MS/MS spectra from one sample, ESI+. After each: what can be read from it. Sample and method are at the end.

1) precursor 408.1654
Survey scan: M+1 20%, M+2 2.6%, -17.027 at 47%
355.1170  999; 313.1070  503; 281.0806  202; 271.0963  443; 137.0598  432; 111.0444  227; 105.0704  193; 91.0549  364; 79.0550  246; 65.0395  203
Likely formula C20H22O8 ([M+NH4]+, ion C20H26NO8+). Estimated probability 0.84. Observed at 4.0 min. Collision energy 60.
Annotated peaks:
  65.0395: C5H5+
  79.0550: C6H7+
  91.0549: C7H7+
  105.0704: C8H9+
  111.0444: C6H7O2+
  137.0598: C8H9O2+

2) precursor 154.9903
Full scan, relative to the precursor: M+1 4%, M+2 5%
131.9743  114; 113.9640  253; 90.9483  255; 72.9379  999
Reads as inorganic or metal-containing ion. Estimated probability 0.80. Observed at 4.2 min. Collision energy 60.

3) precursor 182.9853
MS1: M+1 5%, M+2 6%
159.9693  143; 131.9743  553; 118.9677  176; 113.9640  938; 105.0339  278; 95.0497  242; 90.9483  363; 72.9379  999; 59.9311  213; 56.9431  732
Reads as inorganic or metal-containing ion. This scan alone may not settle the call. Estimated probability 0.78. Observed at 3.6 min. Collision energy 60.

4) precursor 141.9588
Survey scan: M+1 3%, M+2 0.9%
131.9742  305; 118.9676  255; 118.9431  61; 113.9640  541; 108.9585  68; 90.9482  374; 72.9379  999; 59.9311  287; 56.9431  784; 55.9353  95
Reads as inorganic or metal-containing ion. Estimated probability 0.80. Observed at 3.3 min. Collision energy 60.

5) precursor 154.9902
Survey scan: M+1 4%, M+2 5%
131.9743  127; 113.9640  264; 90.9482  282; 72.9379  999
Reads as inorganic or metal-containing ion. Estimated probability 0.80. Observed at 4.4 min. Collision energy 60.

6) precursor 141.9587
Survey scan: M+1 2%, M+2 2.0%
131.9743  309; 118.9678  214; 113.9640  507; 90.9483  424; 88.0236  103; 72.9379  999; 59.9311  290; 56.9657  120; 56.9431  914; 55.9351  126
Reads as inorganic or metal-containing ion. Estimated probability 0.80. Observed at 3.5 min. Collision energy 60.

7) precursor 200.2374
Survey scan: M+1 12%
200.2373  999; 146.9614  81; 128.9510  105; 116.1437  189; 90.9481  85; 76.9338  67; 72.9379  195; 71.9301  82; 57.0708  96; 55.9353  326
Ion formula probably C13H30N+. Observed at 3.9 min. Collision energy 60.

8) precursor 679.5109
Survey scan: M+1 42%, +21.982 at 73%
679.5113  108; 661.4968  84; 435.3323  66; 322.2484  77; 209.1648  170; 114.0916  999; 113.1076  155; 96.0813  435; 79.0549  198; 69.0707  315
[M+H]+ of C36H66N6O6, probably O=C1CCCCCNC(=O)CCCCCNC(=O)CCCCCNC(=O)CCCCCNC(=O)CCCCCNC(=O)CCCCCN1. Class: Lactams. Estimated probability 0.73. Observed at 3.7 min. Collision energy 60.
Chance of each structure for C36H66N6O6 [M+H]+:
  73% O=C1CCCCCNC(=O)CCCCCNC(=O)CCCCCNC(=O)CCCCCNC(=O)CCCCCNC(=O)CCCCCN1
  27% something else
Annotated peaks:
  69.0707: C5H9+
  79.0549: C6H7+
  96.0813: C6H10N+
  113.1076: C6H13N2+
  114.0916: C6H12NO+
  679.5113: precursor

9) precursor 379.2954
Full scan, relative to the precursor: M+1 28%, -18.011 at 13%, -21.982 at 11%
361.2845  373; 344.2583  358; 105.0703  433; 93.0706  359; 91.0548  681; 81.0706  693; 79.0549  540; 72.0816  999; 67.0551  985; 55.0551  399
Ion formula probably C22H39N2O3+. This scan alone may not settle the call. Estimated probability 0.76. Observed at 4.3 min. Collision energy 60.
Annotated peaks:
  55.0551: C4H7+
  67.0551: C5H7+
  72.0816: C4H10N+
  79.0549: C6H7+
  81.0706: C6H9+
  91.0548: C7H7+
  93.0706: C7H9+
  105.0703: C8H9+

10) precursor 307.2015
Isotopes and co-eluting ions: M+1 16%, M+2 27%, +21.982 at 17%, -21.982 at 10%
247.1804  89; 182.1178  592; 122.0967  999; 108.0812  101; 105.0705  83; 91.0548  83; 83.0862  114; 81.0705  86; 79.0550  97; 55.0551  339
Ion formula probably C17H27N2O3+. Estimated probability 0.51. Observed at 4.5 min. Collision energy 60.
Annotated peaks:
  55.0551: C4H7+
  79.0550: C6H7+
  81.0705: C6H9+
  83.0862: C6H11+
  91.0548: C7H7+
  105.0705: C8H9+
  108.0812: C7H10N+
  122.0967: C8H12N+
  182.1178: C10H16NO2+

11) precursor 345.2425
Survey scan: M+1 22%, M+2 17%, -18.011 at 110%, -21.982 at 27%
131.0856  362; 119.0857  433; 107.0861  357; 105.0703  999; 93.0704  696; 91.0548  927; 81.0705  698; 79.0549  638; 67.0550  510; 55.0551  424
Small ions: 131.0856 C10H11+, 119.0857 C9H11+, 107.0861 C8H11+, 105.0703 C8H9+, 93.0704 C7H9+, 91.0548 C7H7+, 81.0705 C6H9+, 79.0549 C6H7+. Observed at 3.8 min. Collision energy 60.

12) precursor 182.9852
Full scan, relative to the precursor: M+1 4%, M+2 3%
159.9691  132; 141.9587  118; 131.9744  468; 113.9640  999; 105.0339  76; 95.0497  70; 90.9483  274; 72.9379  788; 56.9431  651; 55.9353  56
Likely iron adduct ion: FeC5H7N2O2+. This scan alone may not settle the call. Estimated probability 0.89. Observed at 3.4 min. Collision energy 60.

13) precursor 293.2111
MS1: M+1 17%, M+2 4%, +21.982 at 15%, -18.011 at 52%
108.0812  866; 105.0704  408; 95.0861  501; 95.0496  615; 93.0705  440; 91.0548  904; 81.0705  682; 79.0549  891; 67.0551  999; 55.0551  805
Likely formula C18H28O3 ([M+H]+, ion C18H29O3+). Estimated probability 0.70. Observed at 4.0 min. Collision energy 60.
Annotated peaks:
  55.0551: C4H7+
  67.0551: C5H7+
  79.0549: C6H7+
  81.0705: C6H9+
  91.0548: C7H7+
  93.0705: C7H9+
  95.0496: C6H7O+
  95.0861: C7H11+
  105.0704: C8H9+

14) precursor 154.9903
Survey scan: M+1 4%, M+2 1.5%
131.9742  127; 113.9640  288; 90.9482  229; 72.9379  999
Reads as inorganic or metal-containing ion. Estimated probability 0.80. Observed at 3.6 min. Collision energy 60.

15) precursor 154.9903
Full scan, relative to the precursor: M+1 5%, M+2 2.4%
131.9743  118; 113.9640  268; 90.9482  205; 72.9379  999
Reads as inorganic or metal-containing ion. Estimated probability 0.80. Observed at 3.2 min. Collision energy 60.

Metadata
Sample origin: Rattus norvegicus
Acquired on: Thermo Q Exactive Orbitrap
Dose: 0.315 g/kg body weight
Material: feces
Treatment: Rhododendron molle extract
Health: CCl4-induced liver fibrosis
Time: 2 weeks
Run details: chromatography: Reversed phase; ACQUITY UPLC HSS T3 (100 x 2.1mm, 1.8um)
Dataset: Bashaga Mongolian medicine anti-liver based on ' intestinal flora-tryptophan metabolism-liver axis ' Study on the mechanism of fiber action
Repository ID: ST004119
